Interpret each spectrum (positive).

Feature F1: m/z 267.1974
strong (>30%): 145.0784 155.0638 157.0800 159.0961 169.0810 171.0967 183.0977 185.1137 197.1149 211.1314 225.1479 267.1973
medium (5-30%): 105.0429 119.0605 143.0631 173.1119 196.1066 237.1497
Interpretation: No confident match or formula. Retention 5.6 min.

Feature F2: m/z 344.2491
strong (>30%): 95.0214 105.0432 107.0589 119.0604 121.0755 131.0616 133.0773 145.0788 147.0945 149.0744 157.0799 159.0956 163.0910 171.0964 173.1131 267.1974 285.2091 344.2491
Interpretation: Fragments with one fitting formula: 121.0755 C7H9N2+, 119.0604 C7H7N2+. Retention 5.6 min.

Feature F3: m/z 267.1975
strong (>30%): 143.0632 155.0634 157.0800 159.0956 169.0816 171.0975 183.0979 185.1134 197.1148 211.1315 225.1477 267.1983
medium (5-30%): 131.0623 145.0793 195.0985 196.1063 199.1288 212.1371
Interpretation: No confident match or formula. Retention 5.7 min.

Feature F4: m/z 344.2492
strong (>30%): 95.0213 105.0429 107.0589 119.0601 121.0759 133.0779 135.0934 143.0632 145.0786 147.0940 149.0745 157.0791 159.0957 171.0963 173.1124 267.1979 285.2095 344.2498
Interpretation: Fragments with one fitting formula: 121.0759 C7H9N2+, 119.0601 C7H7N2+. Retention 5.7 min.

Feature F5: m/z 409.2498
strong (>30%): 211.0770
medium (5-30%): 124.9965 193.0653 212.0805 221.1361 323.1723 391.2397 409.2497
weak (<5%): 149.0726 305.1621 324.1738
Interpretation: Tentative composition C25H33N2O3+. Retention 5.7 min.

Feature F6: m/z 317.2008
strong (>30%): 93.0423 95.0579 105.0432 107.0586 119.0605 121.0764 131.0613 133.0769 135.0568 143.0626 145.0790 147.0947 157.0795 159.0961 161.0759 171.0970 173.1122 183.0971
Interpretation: Fragments with one fitting formula: 121.0764 C7H9N2+, 119.0605 C7H7N2+. Retention 5.7 min.

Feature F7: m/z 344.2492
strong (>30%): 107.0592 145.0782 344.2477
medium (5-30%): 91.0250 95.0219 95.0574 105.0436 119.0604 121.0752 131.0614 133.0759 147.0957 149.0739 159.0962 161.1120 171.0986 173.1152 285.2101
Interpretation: Fragments with one fitting formula: 119.0604 C7H7N2+. Retention 5.7 min.

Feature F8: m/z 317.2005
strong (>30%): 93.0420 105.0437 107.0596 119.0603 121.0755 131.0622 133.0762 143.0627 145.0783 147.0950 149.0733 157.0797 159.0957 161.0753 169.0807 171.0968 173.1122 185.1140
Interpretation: Fragments with one fitting formula: 121.0755 C7H9N2+, 119.0603 C7H7N2+. Retention 5.8 min.

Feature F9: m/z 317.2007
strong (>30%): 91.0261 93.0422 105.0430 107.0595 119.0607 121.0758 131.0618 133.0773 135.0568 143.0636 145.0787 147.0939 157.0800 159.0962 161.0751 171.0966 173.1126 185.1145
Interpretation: Fragments with one fitting formula: 121.0758 C7H9N2+, 119.0607 C7H7N2+. Retention 5.8 min.

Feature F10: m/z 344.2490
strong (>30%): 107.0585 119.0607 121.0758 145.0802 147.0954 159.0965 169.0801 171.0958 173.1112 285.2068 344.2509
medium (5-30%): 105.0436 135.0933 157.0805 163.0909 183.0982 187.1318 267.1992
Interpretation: Fragments with one fitting formula: 121.0758 C7H9N2+, 119.0607 C7H7N2+. Retention 5.8 min.

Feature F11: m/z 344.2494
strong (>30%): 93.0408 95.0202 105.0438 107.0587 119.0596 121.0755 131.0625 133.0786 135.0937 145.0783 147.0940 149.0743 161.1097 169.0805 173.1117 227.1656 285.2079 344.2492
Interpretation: Fragments with one fitting formula: 121.0755 C7H9N2+. Retention 5.8 min.

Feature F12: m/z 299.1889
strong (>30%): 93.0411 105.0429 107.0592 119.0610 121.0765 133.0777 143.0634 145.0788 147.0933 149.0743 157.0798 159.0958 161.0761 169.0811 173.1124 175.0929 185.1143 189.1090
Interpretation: Fragments with one fitting formula: 121.0765 C7H9N2+. Retention 5.8 min.

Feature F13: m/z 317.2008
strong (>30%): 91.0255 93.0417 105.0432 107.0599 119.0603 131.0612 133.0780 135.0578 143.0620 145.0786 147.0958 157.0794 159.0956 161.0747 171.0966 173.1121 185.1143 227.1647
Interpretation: Fragments with one fitting formula: 119.0603 C7H7N2+, 107.0599 C6H7N2+. Retention 5.8 min.

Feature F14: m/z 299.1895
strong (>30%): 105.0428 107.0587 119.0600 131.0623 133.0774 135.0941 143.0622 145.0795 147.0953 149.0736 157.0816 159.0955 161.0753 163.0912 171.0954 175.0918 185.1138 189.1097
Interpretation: Not annotated. Retention 5.8 min.

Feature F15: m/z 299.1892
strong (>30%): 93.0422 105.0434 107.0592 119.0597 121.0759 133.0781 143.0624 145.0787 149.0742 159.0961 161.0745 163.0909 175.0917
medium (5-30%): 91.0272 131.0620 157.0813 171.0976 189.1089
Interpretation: Fragments with one fitting formula: 121.0759 C7H9N2+. Retention 5.9 min.

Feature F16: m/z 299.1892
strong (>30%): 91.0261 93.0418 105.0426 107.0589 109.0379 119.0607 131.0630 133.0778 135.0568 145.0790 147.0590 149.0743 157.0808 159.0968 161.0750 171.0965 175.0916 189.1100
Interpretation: Unknown. Retention 6.0 min.

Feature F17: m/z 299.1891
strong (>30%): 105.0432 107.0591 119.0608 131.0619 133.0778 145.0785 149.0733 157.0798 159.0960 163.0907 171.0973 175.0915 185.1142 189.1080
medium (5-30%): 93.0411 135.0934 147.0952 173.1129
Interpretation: Unknown. Retention 6.0 min.

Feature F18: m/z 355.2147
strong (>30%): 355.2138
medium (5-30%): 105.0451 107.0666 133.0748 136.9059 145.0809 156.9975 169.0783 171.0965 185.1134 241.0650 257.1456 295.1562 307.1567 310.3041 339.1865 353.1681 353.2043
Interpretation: Fragments with one fitting formula: 105.0451 C6H5N2+. Retention 6.0 min.

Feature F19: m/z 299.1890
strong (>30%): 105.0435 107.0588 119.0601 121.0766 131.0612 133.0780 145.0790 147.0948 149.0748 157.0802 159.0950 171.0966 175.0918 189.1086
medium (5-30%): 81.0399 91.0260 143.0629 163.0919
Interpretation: Fragments with one fitting formula: 121.0766 C7H9N2+. Retention 6.0 min.

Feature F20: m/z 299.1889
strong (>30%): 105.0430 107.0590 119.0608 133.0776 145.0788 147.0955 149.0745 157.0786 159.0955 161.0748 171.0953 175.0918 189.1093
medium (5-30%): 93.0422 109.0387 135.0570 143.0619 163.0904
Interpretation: Fragments with one fitting formula: 119.0608 C7H7N2+. Retention 6.1 min.

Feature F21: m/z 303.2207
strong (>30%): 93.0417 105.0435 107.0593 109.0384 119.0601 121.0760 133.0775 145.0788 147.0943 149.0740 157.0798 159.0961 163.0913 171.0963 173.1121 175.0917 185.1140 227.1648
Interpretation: Unknown. Retention 6.1 min.

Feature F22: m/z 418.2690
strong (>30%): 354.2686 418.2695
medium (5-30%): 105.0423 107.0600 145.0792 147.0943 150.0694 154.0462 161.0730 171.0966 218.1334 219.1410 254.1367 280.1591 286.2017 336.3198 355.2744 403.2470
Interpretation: Fragments with one fitting formula: 107.0600 C6H7N2+. Retention 6.1 min.

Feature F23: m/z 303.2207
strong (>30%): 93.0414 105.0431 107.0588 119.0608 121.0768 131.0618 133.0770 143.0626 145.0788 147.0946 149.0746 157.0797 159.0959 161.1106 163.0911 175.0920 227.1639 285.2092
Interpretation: Precursor loses H2O to 285.2092. Retention 6.1 min.

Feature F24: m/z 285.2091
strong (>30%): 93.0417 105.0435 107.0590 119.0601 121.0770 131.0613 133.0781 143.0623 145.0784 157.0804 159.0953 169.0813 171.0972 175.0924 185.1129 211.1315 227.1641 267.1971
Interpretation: Precursor loses H2O to 267.1971. Retention 6.1 min.

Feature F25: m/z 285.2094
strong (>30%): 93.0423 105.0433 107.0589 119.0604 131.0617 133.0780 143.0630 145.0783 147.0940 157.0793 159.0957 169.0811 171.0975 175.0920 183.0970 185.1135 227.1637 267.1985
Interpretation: Precursor loses H2O to 267.1985. Fragments with one fitting formula: 119.0604 C7H7N2+. Retention 6.1 min.

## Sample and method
Organism or sample type: Sarcophyton glaucum
MS platform: maXis
Study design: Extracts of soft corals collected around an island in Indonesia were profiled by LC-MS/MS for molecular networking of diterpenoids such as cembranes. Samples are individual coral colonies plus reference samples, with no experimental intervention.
Method: C18 reverse phase, ESI positive, maXis
Extract: dichloromethane-methanol (1:1)
Material: soft coral, dried
Setting: marine, 5-30 m depth
Data set: Indonesian Marine Soft Coral in Sabang Island 2020
Repository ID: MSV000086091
